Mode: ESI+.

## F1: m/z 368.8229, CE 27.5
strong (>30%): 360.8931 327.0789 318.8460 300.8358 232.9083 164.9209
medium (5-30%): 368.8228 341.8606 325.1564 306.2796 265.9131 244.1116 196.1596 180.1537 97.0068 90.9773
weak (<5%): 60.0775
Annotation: Reads as inorganic or metal-containing ion. Estimated probability 0.80. The spectrum may be mixed. Observed at 34.6 min.

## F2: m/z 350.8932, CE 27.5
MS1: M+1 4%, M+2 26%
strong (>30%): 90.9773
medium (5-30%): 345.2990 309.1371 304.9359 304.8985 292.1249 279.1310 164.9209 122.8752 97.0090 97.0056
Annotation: Reads as inorganic or metal-containing ion. This scan alone may not settle the call. Estimated probability 0.78. Observed at 34.6 min.

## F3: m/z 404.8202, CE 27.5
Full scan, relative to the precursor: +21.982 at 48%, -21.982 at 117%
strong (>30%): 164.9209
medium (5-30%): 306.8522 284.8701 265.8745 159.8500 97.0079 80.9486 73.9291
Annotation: Reads as inorganic or metal-containing ion. Estimated probability 0.80. Observed at 34.7 min.

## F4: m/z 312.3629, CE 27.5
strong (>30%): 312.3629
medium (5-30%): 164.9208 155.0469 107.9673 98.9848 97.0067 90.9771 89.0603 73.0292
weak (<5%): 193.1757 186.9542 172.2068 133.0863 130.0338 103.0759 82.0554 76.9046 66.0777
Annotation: Small ions: 172.2068 C11H26N+, 103.0759 C5H11O2+, 89.0603 C4H9O2+, 73.0292 C3H5O2+. Commonly read as 89.0603 (polyethylene glycol unit), though other structures fit. Formula: undetermined. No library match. The spectrum may be mixed. Observed at 34.7 min.

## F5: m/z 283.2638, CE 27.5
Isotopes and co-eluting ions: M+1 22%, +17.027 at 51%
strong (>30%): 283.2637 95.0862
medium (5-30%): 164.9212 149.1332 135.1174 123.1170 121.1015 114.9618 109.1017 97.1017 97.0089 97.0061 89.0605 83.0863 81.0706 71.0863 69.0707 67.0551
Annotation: Ion C18H35O2+, likely [M+H]+ of C18H34O2; structure open. Estimated probability 0.74. Observed at 34.6 min.

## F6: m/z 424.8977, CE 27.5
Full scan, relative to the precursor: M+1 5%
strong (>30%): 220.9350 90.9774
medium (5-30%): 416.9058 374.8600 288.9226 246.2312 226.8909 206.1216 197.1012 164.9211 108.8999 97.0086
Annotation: Reads as inorganic or metal-containing ion. This scan alone may not settle the call. Estimated probability 0.78. Observed at 34.6 min.

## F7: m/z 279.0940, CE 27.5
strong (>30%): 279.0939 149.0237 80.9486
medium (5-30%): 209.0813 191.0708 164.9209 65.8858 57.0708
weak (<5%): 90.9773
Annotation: Best ion formula, uncertain: C18H16OP+. Some main peaks are unassigned, so the spectrum may be mixed. The spectrum may be mixed. Observed at 34.6 min.

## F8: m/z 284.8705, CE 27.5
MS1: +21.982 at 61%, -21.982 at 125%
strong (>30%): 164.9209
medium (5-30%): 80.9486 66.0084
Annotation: Reads as inorganic or metal-containing ion. Estimated probability 0.80. Observed at 34.6 min.

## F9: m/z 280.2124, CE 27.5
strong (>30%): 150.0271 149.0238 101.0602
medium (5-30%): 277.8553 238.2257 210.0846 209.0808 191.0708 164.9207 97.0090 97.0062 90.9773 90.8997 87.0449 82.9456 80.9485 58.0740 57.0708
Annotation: Best ion formula, uncertain: C13H30NO5+. The spectrum may be mixed. Observed at 34.7 min.

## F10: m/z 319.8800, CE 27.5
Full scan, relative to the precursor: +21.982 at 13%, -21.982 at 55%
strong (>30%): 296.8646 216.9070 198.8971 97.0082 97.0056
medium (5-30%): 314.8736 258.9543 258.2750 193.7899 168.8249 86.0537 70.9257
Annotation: Reads as inorganic or metal-containing ion. Estimated probability 0.65. Observed at 34.7 min.

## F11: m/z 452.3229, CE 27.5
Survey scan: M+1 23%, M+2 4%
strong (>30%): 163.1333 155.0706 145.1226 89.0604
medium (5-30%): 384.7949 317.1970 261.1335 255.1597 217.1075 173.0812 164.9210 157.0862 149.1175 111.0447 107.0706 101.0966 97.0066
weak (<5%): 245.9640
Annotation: Tentatively Bis[2-(2-butoxyethoxy)ethyl] hexandioate, CCCCOCCOCCOC(=O)CCCCC(=O)OCCOCCOCCCC (C22H42O8, [M+NH4]+). Estimated probability 0.69. Observed at 34.6 min.
Ranked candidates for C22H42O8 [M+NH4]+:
0.69 Bis[2-(2-butoxyethoxy)ethyl] hexandioate, CCCCOCCOCCOC(=O)CCCCC(=O)OCCOCCOCCCC
0.31 other

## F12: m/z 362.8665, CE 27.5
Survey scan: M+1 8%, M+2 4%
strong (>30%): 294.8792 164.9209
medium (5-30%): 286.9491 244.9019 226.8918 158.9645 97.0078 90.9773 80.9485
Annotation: Reads as inorganic or metal-containing ion. Estimated probability 0.80. Observed at 34.6 min.

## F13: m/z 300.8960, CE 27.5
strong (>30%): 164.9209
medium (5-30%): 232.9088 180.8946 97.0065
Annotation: Reads as inorganic or metal-containing ion. Estimated probability 0.80. The spectrum may be mixed. Observed at 34.7 min.

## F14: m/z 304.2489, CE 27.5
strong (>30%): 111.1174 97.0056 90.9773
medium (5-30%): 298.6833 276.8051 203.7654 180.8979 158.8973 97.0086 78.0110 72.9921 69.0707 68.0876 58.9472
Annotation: Best ion formula, uncertain: C16H34NO4+. This scan alone may not settle the call. Some main peaks are unassigned, so the spectrum may be mixed. The spectrum may be mixed. Observed at 34.7 min.

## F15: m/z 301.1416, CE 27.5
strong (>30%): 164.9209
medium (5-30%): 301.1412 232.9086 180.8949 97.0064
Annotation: Composition C16H22NaO4+; not identified further. This ion alone may not settle the call. Some main peaks are unassigned, so the spectrum may be mixed. The spectrum may be mixed. Observed at 34.7 min.

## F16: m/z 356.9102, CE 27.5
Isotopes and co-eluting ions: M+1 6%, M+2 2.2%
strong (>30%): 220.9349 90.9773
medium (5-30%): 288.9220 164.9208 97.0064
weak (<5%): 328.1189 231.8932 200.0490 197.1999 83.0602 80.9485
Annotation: Reads as inorganic or metal-containing ion. This scan alone may not settle the call. Estimated probability 0.78. Observed at 34.6 min.

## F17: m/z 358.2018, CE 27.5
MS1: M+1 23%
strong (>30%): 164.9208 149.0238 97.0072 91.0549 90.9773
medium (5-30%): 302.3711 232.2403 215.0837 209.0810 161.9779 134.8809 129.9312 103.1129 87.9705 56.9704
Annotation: Best ion formula, uncertain: C21H28NO4+. Some main peaks are unassigned, so the spectrum may be mixed. Observed at 34.7 min.

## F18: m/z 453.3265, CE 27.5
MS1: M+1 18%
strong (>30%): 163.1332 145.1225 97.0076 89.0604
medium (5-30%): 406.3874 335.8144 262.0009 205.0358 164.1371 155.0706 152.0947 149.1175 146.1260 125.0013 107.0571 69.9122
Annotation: Composition C22H46NO8+; not identified further. What was isolated is the M+1 isotope of that ion. Observed at 34.6 min.

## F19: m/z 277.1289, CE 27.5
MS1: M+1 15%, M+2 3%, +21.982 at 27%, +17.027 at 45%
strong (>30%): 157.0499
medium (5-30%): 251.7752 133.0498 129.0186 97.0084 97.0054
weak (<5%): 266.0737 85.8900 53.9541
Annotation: Likely Triethyl citrate, CCOC(=O)CC(O)(CC(=O)OCC)C(=O)OCC (C12H20O7, [M+H]+). Class: Carboxylic acids and derivatives. Estimated probability 0.83. Observed at 34.7 min.
Ranked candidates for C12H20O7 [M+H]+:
0.83 Triethyl citrate, CCOC(=O)CC(O)(CC(=O)OCC)C(=O)OCC
0.17 other

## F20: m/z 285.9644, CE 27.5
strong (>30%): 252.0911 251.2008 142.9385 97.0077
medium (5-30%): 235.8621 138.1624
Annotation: Reads as inorganic or metal-containing ion. This scan alone may not settle the call. Estimated probability 0.78. The spectrum may be mixed. Observed at 34.6 min.

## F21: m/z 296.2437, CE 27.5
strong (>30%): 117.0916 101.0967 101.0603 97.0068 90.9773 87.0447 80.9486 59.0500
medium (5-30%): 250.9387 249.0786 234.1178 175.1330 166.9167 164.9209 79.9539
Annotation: Best ion formula, uncertain: C14H34NO5+. The call may need more than this one scan. Estimated probability 0.82. The spectrum may be mixed. Observed at 34.7 min.
Ranked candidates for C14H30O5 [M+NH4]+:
0.35 1-[2-[2-[2-(2-ethoxyethoxy)ethoxy]ethoxy]ethoxy]butane, CCCCOCCOCCOCCOCCOCC
0.65 other

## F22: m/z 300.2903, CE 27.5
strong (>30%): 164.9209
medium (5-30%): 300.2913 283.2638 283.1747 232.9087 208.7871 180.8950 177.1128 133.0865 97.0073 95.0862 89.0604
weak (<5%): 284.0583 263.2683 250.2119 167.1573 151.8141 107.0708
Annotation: Best ion formula, uncertain: C18H38NO2+. Some main peaks are unassigned, so the spectrum may be mixed. The spectrum may be mixed. Observed at 34.7 min.

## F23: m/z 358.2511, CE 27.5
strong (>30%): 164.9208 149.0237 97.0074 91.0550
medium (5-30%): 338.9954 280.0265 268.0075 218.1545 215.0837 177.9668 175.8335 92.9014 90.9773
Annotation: Small ions: 149.0237 C8H5O3+, 91.0550 C7H7+. Commonly read as 149.0237 (phthalate), 91.0550 (benzyl or tropylium), though other structures fit. Formula: undetermined. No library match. The spectrum may be mixed. Observed at 34.6 min.

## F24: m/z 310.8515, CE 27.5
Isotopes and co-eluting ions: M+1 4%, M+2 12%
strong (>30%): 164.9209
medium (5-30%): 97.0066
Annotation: Reads as inorganic or metal-containing ion. Estimated probability 0.80. Observed at 34.7 min.

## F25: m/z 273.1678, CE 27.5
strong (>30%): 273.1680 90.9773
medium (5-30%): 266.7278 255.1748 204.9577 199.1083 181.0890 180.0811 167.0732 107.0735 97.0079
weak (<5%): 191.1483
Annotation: Composition C12H26NaO5+; not identified further. This ion alone may not settle the call. The spectrum may be mixed. Observed at 34.7 min.

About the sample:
Organism or sample type: Homo sapiens
MS platform: Thermo Q Exactive Orbitrap
Study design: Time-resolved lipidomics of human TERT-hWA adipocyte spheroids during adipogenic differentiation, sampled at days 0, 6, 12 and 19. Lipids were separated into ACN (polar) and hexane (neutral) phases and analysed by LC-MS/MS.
Sample metadata: extract: hexane phase; time: day 6; method: hexane phase; reversed phase C18; positive mode; treatment: adipogenic differentiation cocktail; material: Adipocyte spheroids; strain: TERT-hWA
Data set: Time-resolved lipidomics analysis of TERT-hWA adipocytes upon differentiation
